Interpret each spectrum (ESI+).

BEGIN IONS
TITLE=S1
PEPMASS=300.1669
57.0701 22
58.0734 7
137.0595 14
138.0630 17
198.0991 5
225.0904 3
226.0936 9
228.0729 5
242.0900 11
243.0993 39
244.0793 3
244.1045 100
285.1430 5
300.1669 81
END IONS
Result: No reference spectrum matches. No formula scored well. Neutral losses: C4H8 to 244.1045. Small ions: 57.0701 C4H9+. Retention time: 857 s.

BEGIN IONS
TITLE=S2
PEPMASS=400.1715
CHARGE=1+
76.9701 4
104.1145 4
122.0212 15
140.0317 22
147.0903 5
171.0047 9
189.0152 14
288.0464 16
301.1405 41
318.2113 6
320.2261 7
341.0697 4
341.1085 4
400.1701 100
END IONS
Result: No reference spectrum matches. Formula candidates: C15H31NO9P+ (64% of fragment height); C20H27NNaO6+ (64% of fragment height). Retention time: 860 s.

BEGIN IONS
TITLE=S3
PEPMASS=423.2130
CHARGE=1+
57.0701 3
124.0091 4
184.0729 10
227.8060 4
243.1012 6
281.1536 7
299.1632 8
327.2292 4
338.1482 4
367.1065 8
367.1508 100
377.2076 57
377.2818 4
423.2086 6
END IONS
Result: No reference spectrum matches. Formula candidates: C24H32NaO5+ (69% of fragment height); C21H31N2O7+ (65% of fragment height). The first would be C24H32O5 as [M+Na]+. If C24H32NaO5+: fragments: 377.2076 C23H30NaO3+, 367.1508 C20H24NaO5+, 299.1632 C19H23O3+, 281.1536 C19H21O2+, 243.1012 C15H15O3+. Neutral losses: CH2O2 to 377.2076, C4H8 to 367.1508. Retention time: 872 s.

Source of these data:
Organism or sample type: Homo sapiens
Method: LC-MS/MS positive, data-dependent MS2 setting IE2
Material: serum (reference material SRM 971)
Data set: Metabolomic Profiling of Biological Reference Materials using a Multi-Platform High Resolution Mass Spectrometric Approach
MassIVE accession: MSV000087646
